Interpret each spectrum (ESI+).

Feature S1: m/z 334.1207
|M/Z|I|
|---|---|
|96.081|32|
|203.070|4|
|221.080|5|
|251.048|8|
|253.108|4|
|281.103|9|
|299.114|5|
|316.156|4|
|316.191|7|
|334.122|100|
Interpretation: Likely calcium adduct ion: CaC15H22N2O4+. Estimated probability 0.63. RT 4.0 min.

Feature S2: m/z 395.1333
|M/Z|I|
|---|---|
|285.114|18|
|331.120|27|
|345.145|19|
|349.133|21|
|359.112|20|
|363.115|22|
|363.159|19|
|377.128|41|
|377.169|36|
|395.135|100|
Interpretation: Ion C19H23O9+, likely [M+H]+ of C19H22O9; structure open. RT 4.0 min.

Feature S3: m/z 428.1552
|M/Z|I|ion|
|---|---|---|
|301.108|42|C17H17O5+ loss of C2H9NO5|
|329.139|54||
|347.114|60|C18H19O7+ loss of CH7NO3|
|347.147|52||
|365.124|62|C18H21O8+ loss of CH5NO2|
|375.107|64|C19H19O8+ loss of 2 H2O + NH3|
|375.145|89||
|393.118|99|C19H21O9+ loss of H2O + NH3|
|393.156|100||
|411.121|53||
Interpretation: Composition C19H26NO10+; not identified further. Estimated probability 0.91. RT 4.0 min.

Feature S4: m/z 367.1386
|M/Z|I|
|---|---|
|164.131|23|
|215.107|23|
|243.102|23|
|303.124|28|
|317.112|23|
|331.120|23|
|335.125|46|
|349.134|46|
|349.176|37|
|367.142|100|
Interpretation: Mass differences fit CH2O2 + H2O to 303.124. No formula scored well. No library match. RT 4.1 min.

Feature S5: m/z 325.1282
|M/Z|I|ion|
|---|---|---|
|201.091|15|C13H13O2+ loss of C3H8O5|
|215.106|14|C14H15O2+ loss of C2H6O5|
|219.100|14||
|233.115|15||
|251.133|42||
|261.113|21|C15H17O4+ loss of CH2O2 + H2O|
|279.126|15||
|293.114|22||
|307.125|27||
|325.128|100|C16H21O7+ precursor|
Interpretation: Ion C16H21O7+, likely [M+H]+ of C16H20O7; structure open. Estimated probability 0.84. RT 4.1 min.

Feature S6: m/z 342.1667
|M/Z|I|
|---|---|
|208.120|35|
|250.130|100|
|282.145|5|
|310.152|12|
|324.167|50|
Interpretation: Tentative composition C15H24N3O6+. A better scan would help confirm this. RT 4.1 min.

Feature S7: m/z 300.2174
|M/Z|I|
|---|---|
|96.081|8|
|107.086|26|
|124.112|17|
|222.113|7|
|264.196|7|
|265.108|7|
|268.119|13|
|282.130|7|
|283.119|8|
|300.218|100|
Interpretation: Composition C16H30NO4+; not identified further. A better scan would help confirm this. RT 4.1 min.

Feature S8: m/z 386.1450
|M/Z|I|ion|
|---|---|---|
|287.128|53||
|305.103|51|C16H17O6+ loss of CH7NO3|
|305.139|59||
|323.113|55|C16H19O7+ loss of CH5NO2|
|333.097|43|C17H17O7+ loss of 2 H2O + NH3|
|333.134|81||
|351.108|73|C17H19O8+ loss of H2O + NH3|
|351.145|100||
|369.112|40||
|369.159|47||
Interpretation: Composition C17H24NO9+; not identified further. Estimated probability 0.97. RT 4.1 min.

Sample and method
Source given for the study: environmental samples
Acquired on: Q Exactive
Extract: solid phase extraction (PPL), methanol
Method: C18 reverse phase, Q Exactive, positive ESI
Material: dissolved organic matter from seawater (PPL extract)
Project: Lab ETNP 2017 and 2018
MassIVE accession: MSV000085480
